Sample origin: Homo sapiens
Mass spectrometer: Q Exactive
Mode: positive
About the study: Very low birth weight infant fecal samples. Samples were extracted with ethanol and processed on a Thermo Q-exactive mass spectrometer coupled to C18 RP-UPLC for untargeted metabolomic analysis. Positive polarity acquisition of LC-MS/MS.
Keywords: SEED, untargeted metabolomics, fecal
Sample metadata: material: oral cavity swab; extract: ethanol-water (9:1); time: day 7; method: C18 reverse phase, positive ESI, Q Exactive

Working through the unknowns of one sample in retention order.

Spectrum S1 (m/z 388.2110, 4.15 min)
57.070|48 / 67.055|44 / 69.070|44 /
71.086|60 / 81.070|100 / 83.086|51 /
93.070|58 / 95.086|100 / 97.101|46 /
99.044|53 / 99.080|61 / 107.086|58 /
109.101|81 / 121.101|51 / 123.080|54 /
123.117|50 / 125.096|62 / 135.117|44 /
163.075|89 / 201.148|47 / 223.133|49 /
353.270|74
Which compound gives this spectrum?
Ion formula C22H30NO5+; adduct and structure open. This scan alone may not settle the call. Estimated probability 0.93.
Assigned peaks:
- 223.133: C13H19O3+
- 201.148: C11H21O3+
- 163.075: C10H11O2+
- 135.117: C10H15+
- 123.117: C9H15+
- 109.101: C8H13+
- 107.086: C8H11+
- 99.080: C6H11O+
- 99.044: C5H7O2+
- 97.101: C7H13+
- 95.086: C7H11+
- 93.070: C7H9+
- 83.086: C6H11+
- 81.070: C6H9+
- 71.086: C5H11+
- 69.070: C5H9+
- 67.055: C5H7+
- 57.070: C4H9+

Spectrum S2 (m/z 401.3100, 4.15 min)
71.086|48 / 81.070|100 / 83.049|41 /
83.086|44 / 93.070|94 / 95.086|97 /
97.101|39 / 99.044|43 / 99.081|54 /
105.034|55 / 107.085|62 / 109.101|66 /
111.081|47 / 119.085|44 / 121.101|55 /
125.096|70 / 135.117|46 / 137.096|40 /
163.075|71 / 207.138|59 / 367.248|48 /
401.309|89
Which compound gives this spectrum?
Low-mass fragments fit 135.117 C10H15+, 119.085 C9H11+, 109.101 C8H13+, 107.085 C8H11+, 97.101 C7H13+, 95.086 C7H11+, 93.070 C7H9+, 83.086 C6H11+, 81.070 C6H9+, 71.086 C5H11+. No formula scored well. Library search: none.

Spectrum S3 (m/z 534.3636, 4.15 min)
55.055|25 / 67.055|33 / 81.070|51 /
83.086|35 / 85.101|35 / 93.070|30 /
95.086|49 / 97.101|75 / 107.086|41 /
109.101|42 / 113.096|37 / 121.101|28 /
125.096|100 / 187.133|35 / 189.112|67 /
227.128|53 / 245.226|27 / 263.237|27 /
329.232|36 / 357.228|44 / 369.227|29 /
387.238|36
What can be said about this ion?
Best ion formula, uncertain: C27H52NO9+.
Assigned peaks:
- 387.238: C20H35O7+
- 357.228: C19H33O6+
- 329.232: C18H33O5+
- 263.237: C18H31O+
- 245.226: C18H29+
- 227.128: C12H19O4+
- 189.112: C9H17O4+
- 187.133: C10H19O3+
- 113.096: C7H13O+
- 109.101: C8H13+
- 107.086: C8H11+
- 97.101: C7H13+
- 95.086: C7H11+
- 93.070: C7H9+
- 85.101: C6H13+
- 83.086: C6H11+
- 81.070: C6H9+
- 67.055: C5H7+
- 55.055: C4H7+

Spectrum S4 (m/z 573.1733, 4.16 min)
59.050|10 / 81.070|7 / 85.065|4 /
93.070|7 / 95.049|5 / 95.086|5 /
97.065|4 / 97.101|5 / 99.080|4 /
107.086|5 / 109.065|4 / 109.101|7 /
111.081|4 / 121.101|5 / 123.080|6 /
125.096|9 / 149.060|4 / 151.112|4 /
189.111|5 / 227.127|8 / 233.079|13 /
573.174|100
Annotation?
Ion C30H30NaO10+, likely [M+Na]+ of C30H30O10; structure open. This scan alone may not settle the call. Estimated probability 0.75.
Chance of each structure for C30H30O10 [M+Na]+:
- O=C(OCCOCCOC(=O)c1ccccc1C(=O)OCCOCCOC(=O)c1ccccc1)c1ccccc1 (in silico): 0.16
- other: 0.84
Assigned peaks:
- 573.174: precursor
- 233.079: C11H14NaO4+
- 227.127: C12H19O4+
- 189.111: C9H17O4+
- 151.112: C10H15O+
- 149.060: C9H9O2+
- 111.081: C7H11O+
- 109.101: C8H13+
- 109.065: C7H9O+
- 107.086: C8H11+
- 99.080: C6H11O+
- 97.101: C7H13+
- 97.065: C6H9O+
- 95.086: C7H11+
- 95.049: C6H7O+
- 93.070: C7H9+
- 85.065: C5H9O+
- 81.070: C6H9+
- 59.050: C3H7O+

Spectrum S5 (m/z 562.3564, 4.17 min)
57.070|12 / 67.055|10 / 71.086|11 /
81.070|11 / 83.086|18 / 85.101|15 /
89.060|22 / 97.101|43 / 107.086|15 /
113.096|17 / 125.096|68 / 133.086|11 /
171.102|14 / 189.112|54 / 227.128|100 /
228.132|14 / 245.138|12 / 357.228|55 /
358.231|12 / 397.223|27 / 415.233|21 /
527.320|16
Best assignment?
Best ion formula, uncertain: C28H52NO10+.
Assigned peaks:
- 527.320: C28H47O9+ loss of H2O + NH3
- 415.233: C21H35O8+
- 357.228: C19H33O6+
- 245.138: C12H21O5+
- 227.128: C12H19O4+
- 189.112: C9H17O4+
- 171.102: C9H15O3+
- 113.096: C7H13O+
- 107.086: C8H11+
- 97.101: C7H13+
- 89.060: C4H9O2+
- 85.101: C6H13+
- 83.086: C6H11+
- 81.070: C6H9+
- 71.086: C5H11+
- 67.055: C5H7+
- 57.070: C4H9+

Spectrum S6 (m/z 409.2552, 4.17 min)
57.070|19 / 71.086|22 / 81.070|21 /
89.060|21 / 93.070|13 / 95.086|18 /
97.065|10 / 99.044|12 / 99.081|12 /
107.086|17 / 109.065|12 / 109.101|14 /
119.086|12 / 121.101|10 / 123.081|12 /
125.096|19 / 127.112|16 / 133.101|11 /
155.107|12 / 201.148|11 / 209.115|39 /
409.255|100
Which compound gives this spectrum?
Best ion formula, uncertain: C21H38NaO6+. This ion alone may not settle the call. Estimated probability 0.75.
Assigned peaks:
- 409.255: precursor
- 209.115: C10H18NaO3+
- 201.148: C11H21O3+
- 155.107: C9H15O2+
- 127.112: C8H15O+
- 119.086: C9H11+
- 109.101: C8H13+
- 109.065: C7H9O+
- 107.086: C8H11+
- 99.081: C6H11O+
- 99.044: C5H7O2+
- 97.065: C6H9O+
- 95.086: C7H11+
- 93.070: C7H9+
- 81.070: C6H9+
- 71.086: C5H11+
- 57.070: C4H9+

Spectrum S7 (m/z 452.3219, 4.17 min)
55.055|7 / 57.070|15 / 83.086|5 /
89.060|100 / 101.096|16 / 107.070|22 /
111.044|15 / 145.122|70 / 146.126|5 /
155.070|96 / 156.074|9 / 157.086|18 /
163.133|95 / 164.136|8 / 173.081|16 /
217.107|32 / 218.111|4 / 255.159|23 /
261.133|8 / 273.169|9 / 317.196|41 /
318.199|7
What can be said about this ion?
Likely Bis[2-(2-butoxyethoxy)ethyl] hexandioate, CCCCOCCOCCOC(=O)CCCCC(=O)OCCOCCOCCCC (C22H42O8, [M+NH4]+). Estimated probability 0.71.
Chance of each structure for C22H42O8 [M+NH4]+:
- Bis[2-(2-butoxyethoxy)ethyl] hexandioate, CCCCOCCOCCOC(=O)CCCCC(=O)OCCOCCOCCCC: 0.71
- bis[2-(2-butoxyethoxy)ethyl] 2-propylpropanedioate, CCCCOCCOCCOC(=O)C(CCC)C(=O)OCCOCCOCCCC: 0.03
- other: 0.26
Assigned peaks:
- 217.107: C10H17O5+
- 173.081: C8H13O4+
- 163.133: C8H19O3+
- 157.086: C8H13O3+
- 155.070: C8H11O3+
- 145.122: C8H17O2+
- 111.044: C6H7O2+
- 107.070: C4H11O3+
- 101.096: C6H13O+
- 89.060: C4H9O2+
- 83.086: C6H11+
- 57.070: C4H9+
- 55.055: C4H7+

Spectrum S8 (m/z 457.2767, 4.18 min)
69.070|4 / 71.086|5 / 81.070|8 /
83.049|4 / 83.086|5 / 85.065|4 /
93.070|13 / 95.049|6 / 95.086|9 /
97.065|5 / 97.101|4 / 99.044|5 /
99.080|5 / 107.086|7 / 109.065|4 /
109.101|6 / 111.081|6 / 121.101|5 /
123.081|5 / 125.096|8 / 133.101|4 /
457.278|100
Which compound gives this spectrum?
Likely Bis[2-(2-butoxyethoxy)ethyl] hexandioate, CCCCOCCOCCOC(=O)CCCCC(=O)OCCOCCOCCCC or a close isomer (C22H42O8, [M+Na]+). This ion alone may not settle the call. Estimated probability 0.70.
Assigned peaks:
- 457.278: precursor
- 111.081: C7H11O+
- 109.101: C8H13+
- 109.065: C7H9O+
- 107.086: C8H11+
- 99.080: C6H11O+
- 99.044: C5H7O2+
- 97.101: C7H13+
- 97.065: C6H9O+
- 95.086: C7H11+
- 95.049: C6H7O+
- 93.070: C7H9+
- 85.065: C5H9O+
- 83.086: C6H11+
- 83.049: C5H7O+
- 81.070: C6H9+
- 71.086: C5H11+
- 69.070: C5H9+

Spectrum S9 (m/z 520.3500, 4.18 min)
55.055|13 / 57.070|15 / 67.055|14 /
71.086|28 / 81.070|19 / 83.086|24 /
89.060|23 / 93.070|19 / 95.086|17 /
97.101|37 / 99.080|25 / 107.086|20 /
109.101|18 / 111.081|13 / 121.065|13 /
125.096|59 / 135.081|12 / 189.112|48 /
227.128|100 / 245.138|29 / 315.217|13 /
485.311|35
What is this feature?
Ion C26H50NO9+, likely [M+NH4]+ of C26H46O9; structure open. Estimated probability 0.77.
Assigned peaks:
- 485.311: C26H45O8+ loss of H2O + NH3
- 315.217: C17H31O5+
- 245.138: C12H21O5+
- 227.128: C12H19O4+
- 189.112: C9H17O4+
- 121.065: C8H9O+
- 111.081: C7H11O+
- 109.101: C8H13+
- 107.086: C8H11+
- 99.080: C6H11O+
- 97.101: C7H13+
- 95.086: C7H11+
- 93.070: C7H9+
- 89.060: C4H9O2+
- 83.086: C6H11+
- 81.070: C6H9+
- 71.086: C5H11+
- 67.055: C5H7+
- 57.070: C4H9+
- 55.055: C4H7+

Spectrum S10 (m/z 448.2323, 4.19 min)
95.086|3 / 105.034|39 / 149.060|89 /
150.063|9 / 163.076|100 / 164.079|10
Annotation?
Ion C24H34NO7+, likely [M+NH4]+ of C24H30O7; structure open. Class: Benzene and substituted derivatives. Estimated probability 0.78.
Assigned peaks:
- 163.076: C10H11O2+
- 149.060: C9H9O2+
- 105.034: C7H5O+

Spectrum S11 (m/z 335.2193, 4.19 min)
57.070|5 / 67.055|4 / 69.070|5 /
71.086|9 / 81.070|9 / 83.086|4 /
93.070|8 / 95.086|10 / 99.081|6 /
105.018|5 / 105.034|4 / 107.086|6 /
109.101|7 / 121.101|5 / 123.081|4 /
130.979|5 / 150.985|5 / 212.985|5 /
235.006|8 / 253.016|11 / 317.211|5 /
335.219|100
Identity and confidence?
Ion formula C20H31O4+; adduct and structure open. This scan alone may not settle the call. Estimated probability 0.96.
Assigned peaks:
- 335.219: precursor
- 317.211: C20H29O3+ loss of H2O
- 109.101: C8H13+
- 107.086: C8H11+
- 105.034: C7H5O+
- 105.018: C3H5O4+
- 99.081: C6H11O+
- 95.086: C7H11+
- 93.070: C7H9+
- 83.086: C6H11+
- 81.070: C6H9+
- 71.086: C5H11+
- 69.070: C5H9+
- 67.055: C5H7+
- 57.070: C4H9+

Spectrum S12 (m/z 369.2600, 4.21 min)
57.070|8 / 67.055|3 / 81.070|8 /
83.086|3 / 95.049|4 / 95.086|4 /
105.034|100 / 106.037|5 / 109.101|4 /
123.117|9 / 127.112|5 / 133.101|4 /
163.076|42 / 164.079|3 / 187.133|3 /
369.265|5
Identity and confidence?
Low-mass fragments fit 123.117 C9H15+, 81.070 C6H9+, 57.070 C4H9+. No formula scored well. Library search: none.

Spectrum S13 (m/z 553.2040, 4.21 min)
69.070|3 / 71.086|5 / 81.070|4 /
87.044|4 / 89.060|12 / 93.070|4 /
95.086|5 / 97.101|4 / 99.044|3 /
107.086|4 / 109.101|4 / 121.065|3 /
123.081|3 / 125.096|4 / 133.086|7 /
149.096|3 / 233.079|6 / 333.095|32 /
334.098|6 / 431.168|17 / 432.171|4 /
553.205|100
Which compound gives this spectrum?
Best ion formula, uncertain: C28H34NaO10+. This scan alone may not settle the call. Estimated probability 0.72.
Assigned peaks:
- 553.205: precursor
- 333.095: C15H18NaO7+
- 233.079: C11H14NaO4+
- 121.065: C8H9O+
- 109.101: C8H13+
- 107.086: C8H11+
- 99.044: C5H7O2+
- 97.101: C7H13+
- 95.086: C7H11+
- 93.070: C7H9+
- 89.060: C4H9O2+
- 87.044: C4H7O2+
- 81.070: C6H9+
- 71.086: C5H11+
- 69.070: C5H9+

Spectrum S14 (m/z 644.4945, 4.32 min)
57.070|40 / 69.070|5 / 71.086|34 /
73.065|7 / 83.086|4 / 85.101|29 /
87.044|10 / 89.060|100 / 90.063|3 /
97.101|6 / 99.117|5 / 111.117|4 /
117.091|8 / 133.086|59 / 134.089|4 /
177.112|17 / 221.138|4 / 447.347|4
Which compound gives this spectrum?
Tentatively CCCCCCCCCCCCOCCOCCOCCOCCOCCOCCOCCOCCOCCOCCO or a related isomer (C32H66O11, [M+NH4]+). Class: Organooxygen compounds. Estimated probability 0.54.
Chance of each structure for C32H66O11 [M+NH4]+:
- CCCCCCCCCCCCOCCOCCOCCOCCOCCOCCOCCOCCOCCOCCO: 0.54
- other: 0.46
Assigned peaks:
- 177.112: C8H17O4+
- 117.091: C6H13O2+
- 111.117: C8H15+
- 99.117: C7H15+
- 97.101: C7H13+
- 89.060: C4H9O2+
- 87.044: C4H7O2+
- 85.101: C6H13+
- 83.086: C6H11+
- 73.065: C4H9O+
- 71.086: C5H11+
- 69.070: C5H9+
- 57.070: C4H9+

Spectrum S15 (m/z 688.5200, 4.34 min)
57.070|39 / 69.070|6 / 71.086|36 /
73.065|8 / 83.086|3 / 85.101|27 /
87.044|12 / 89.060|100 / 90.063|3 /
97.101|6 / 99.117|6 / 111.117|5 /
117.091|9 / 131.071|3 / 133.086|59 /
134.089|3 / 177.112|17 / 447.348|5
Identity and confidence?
Tentatively CCCCCCCCCCCCOCCOCCOCCOCCOCCOCCOCCOCCOCCOCCOCCO or a related isomer (C34H70O12, [M+NH4]+). Class: Organooxygen compounds. Estimated probability 0.56.
Chance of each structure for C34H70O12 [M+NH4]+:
- CCCCCCCCCCCCOCCOCCOCCOCCOCCOCCOCCOCCOCCOCCOCCO: 0.56
- other: 0.44
Assigned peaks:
- 177.112: C8H17O4+
- 117.091: C6H13O2+
- 111.117: C8H15+
- 99.117: C7H15+
- 97.101: C7H13+
- 89.060: C4H9O2+
- 87.044: C4H7O2+
- 85.101: C6H13+
- 73.065: C4H9O+
- 71.086: C5H11+
- 69.070: C5H9+
- 57.070: C4H9+

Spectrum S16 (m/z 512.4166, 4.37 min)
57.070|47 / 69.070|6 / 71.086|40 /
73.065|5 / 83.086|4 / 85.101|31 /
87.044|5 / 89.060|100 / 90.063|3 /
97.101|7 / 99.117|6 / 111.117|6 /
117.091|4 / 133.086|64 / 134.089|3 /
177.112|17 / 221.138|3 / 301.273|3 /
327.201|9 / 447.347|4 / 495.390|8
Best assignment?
Tentatively Dodecylheptaglycol, CCCCCCCCCCCCOCCOCCOCCOCCOCCOCCOCCO or a related isomer (C26H54O8, [M+NH4]+). Estimated probability 0.54.
Chance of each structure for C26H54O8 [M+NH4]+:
- Dodecylheptaglycol, CCCCCCCCCCCCOCCOCCOCCOCCOCCOCCOCCO: 0.54
- other: 0.46
Assigned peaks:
- 495.390: C26H55O8+ loss of NH3
- 327.201: C14H31O8+
- 177.112: C8H17O4+
- 117.091: C6H13O2+
- 111.117: C8H15+
- 99.117: C7H15+
- 97.101: C7H13+
- 89.060: C4H9O2+
- 87.044: C4H7O2+
- 85.101: C6H13+
- 83.086: C6H11+
- 73.065: C4H9O+
- 71.086: C5H11+
- 69.070: C5H9+
- 57.070: C4H9+

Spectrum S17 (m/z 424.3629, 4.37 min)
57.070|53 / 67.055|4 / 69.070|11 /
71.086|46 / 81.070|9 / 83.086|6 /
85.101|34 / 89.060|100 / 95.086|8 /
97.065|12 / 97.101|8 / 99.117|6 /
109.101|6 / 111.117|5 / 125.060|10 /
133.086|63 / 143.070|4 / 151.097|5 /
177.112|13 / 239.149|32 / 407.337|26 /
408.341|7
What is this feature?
Tentatively Laureth-5, CCCCCCCCCCCCOCCOCCOCCOCCOCCO or a related isomer (C22H46O6, [M+NH4]+). Class: Organooxygen compounds. Estimated probability 0.67.
Chance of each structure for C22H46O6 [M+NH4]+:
- Laureth-5, CCCCCCCCCCCCOCCOCCOCCOCCOCCO: 0.67
- CCCCCC(C)CCCCCOCCOCCOCCOCCOCCO: 0.07
- CCCCCCCCC(C)CCOCCOCCOCCOCCOCCO: 0.06
- CCCCCCC(C)CCCCOCCOCCOCCOCCOCCO: 0.03
- other: 0.17
Assigned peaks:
- 407.337: C22H47O6+ loss of NH3
- 239.149: C10H23O6+
- 151.097: C6H15O4+
- 143.070: C7H11O3+
- 125.060: C7H9O2+
- 111.117: C8H15+
- 109.101: C8H13+
- 99.117: C7H15+
- 97.101: C7H13+
- 97.065: C6H9O+
- 95.086: C7H11+
- 85.101: C6H13+
- 83.086: C6H11+
- 81.070: C6H9+
- 71.086: C5H11+
- 69.070: C5H9+
- 67.055: C5H7+
- 57.070: C4H9+

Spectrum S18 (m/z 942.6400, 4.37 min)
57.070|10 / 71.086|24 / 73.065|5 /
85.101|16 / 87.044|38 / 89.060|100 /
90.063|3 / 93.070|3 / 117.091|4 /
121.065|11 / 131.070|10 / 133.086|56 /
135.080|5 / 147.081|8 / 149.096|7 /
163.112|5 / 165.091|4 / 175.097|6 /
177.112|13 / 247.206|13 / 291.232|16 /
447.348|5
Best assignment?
Tentatively CCCCCCCCCc1ccc(OCCOCCOCCOCCOCCOCCOCCOCCOCCOCCOCCOCCOCCOCCOCCOCCO)cc1 or a related isomer (C47H88O17, [M+NH4]+). Estimated probability 0.52.
Chance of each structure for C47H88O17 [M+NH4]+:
- CCCCCCCCCc1ccc(OCCOCCOCCOCCOCCOCCOCCOCCOCCOCCOCCOCCOCCOCCOCCOCCO)cc1: 0.37
- CCCCCCC(C)(C)c1ccc(OCCOCCOCCOCCOCCOCCOCCOCCOCCOCCOCCOCCOCCOCCOCCOCCO)cc1: 0.07
- CCCCCC(C)(CC)c1ccc(OCCOCCOCCOCCOCCOCCOCCOCCOCCOCCOCCOCCOCCOCCOCCOCCO)cc1: 0.06
- CCCC(C)(CC(C)C)c1ccc(OCCOCCOCCOCCOCCOCCOCCOCCOCCOCCOCCOCCOCCOCCOCCOCCO)cc1: 0.06
- other: 0.44
Assigned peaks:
- 447.348: C28H47O4+
- 291.232: C19H31O2+
- 247.206: C17H27O+
- 177.112: C8H17O4+
- 175.097: C8H15O4+
- 163.112: C11H15O+
- 147.081: C10H11O+
- 131.070: C6H11O3+
- 121.065: C8H9O+
- 89.060: C4H9O2+
- 87.044: C4H7O2+
- 85.101: C6H13+
- 73.065: C4H9O+
- 71.086: C5H11+
- 57.070: C4H9+

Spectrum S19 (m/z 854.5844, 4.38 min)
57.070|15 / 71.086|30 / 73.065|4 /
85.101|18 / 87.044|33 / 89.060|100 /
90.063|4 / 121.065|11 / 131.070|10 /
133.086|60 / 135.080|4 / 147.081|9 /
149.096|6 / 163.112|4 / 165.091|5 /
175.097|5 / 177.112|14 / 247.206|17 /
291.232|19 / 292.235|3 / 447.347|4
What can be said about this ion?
Tentatively CCCCCCCCCc1ccc(OCCOCCOCCOCCOCCOCCOCCOCCOCCOCCOCCOCCOCCOCCO)cc1 or a related isomer (C43H80O15, [M+NH4]+). Class: Phenol ethers. Estimated probability 0.52.
Chance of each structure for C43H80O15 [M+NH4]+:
- CCCCCCCCCc1ccc(OCCOCCOCCOCCOCCOCCOCCOCCOCCOCCOCCOCCOCCOCCO)cc1: 0.33
- CCC(C)CCC(CC)c1ccc(OCCOCCOCCOCCOCCOCCOCCOCCOCCOCCOCCOCCOCCOCCO)cc1: 0.06
- CCCCCCC(C)(C)c1ccc(OCCOCCOCCOCCOCCOCCOCCOCCOCCOCCOCCOCCOCCOCCO)cc1: 0.04
- other: 0.57
Assigned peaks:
- 447.347: C28H47O4+
- 291.232: C19H31O2+
- 247.206: C17H27O+
- 177.112: C8H17O4+
- 175.097: C8H15O4+
- 165.091: C10H13O2+
- 147.081: C10H11O+
- 131.070: C6H11O3+
- 121.065: C8H9O+
- 89.060: C4H9O2+
- 87.044: C4H7O2+
- 85.101: C6H13+
- 71.086: C5H11+
- 57.070: C4H9+

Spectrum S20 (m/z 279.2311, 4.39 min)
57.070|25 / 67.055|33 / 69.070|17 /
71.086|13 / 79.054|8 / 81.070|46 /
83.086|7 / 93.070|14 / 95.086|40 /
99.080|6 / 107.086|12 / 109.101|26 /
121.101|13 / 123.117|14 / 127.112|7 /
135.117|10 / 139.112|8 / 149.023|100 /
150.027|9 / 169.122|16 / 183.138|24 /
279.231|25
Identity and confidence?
Ion formula C18H31O2+; adduct and structure open. Class: Fatty Acyls. Estimated probability 1.00.
Assigned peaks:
- 279.231: precursor
- 183.138: C11H19O2+ loss of C7H12
- 169.122: C10H17O2+
- 139.112: C9H15O+
- 135.117: C10H15+
- 127.112: C8H15O+
- 123.117: C9H15+
- 109.101: C8H13+
- 107.086: C8H11+
- 99.080: C6H11O+
- 95.086: C7H11+
- 93.070: C7H9+
- 83.086: C6H11+
- 81.070: C6H9+
- 79.054: C6H7+
- 71.086: C5H11+
- 69.070: C5H9+
- 67.055: C5H7+
- 57.070: C4H9+

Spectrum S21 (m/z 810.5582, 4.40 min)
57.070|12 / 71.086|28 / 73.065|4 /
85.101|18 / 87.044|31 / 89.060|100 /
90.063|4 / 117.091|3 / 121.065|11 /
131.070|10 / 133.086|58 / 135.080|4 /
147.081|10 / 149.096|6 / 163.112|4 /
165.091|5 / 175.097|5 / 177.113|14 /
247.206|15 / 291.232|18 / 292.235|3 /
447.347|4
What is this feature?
Tentatively CCCCCCCCCc1ccc(OCCOCCOCCOCCOCCOCCOCCOCCOCCOCCOCCOCCOCCO)cc1 or a related isomer (C41H76O14, [M+NH4]+). Estimated probability 0.52.
Chance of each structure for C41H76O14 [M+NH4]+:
- CCCCCCCCCc1ccc(OCCOCCOCCOCCOCCOCCOCCOCCOCCOCCOCCOCCOCCO)cc1: 0.23
- CCCCCCC(C)(C)c1ccc(OCCOCCOCCOCCOCCOCCOCCOCCOCCOCCOCCOCCOCCO)cc1: 0.05
- CCC(C)CCC(CC)c1ccc(OCCOCCOCCOCCOCCOCCOCCOCCOCCOCCOCCOCCOCCO)cc1: 0.05
- CCCCCC(C)(CC)c1ccc(OCCOCCOCCOCCOCCOCCOCCOCCOCCOCCOCCOCCOCCO)cc1: 0.03
- other: 0.64
Assigned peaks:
- 291.232: C19H31O2+
- 247.206: C17H27O+
- 177.113: C8H17O4+
- 175.097: C8H15O4+
- 165.091: C10H13O2+
- 163.112: C11H15O+
- 147.081: C10H11O+
- 131.070: C6H11O3+
- 121.065: C8H9O+
- 89.060: C4H9O2+
- 87.044: C4H7O2+
- 85.101: C6H13+
- 71.086: C5H11+
- 57.070: C4H9+

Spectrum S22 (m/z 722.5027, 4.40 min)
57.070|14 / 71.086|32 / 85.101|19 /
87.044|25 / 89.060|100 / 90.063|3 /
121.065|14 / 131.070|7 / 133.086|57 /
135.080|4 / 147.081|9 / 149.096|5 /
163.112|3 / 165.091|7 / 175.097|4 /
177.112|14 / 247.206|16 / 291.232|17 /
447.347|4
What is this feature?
Tentatively CCCCCCCCCc1ccc(OCCOCCOCCOCCOCCOCCOCCOCCOCCOCCOCCO)cc1 or a related isomer (C37H68O12, [M+NH4]+). Class: Phenol ethers. Estimated probability 0.53.
Chance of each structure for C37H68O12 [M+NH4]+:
- CCCCCCCCCc1ccc(OCCOCCOCCOCCOCCOCCOCCOCCOCCOCCOCCO)cc1: 0.37
- CCCCCCC(C)(C)c1ccc(OCCOCCOCCOCCOCCOCCOCCOCCOCCOCCOCCO)cc1: 0.11
- CCC(C)CCC(CC)c1ccc(OCCOCCOCCOCCOCCOCCOCCOCCOCCOCCOCCO)cc1: 0.06
- other: 0.46
Assigned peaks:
- 291.232: C19H31O2+
- 247.206: C17H27O+
- 177.112: C8H17O4+
- 165.091: C10H13O2+
- 147.081: C10H11O+
- 131.070: C6H11O3+
- 121.065: C8H9O+
- 89.060: C4H9O2+
- 87.044: C4H7O2+
- 85.101: C6H13+
- 71.086: C5H11+
- 57.070: C4H9+
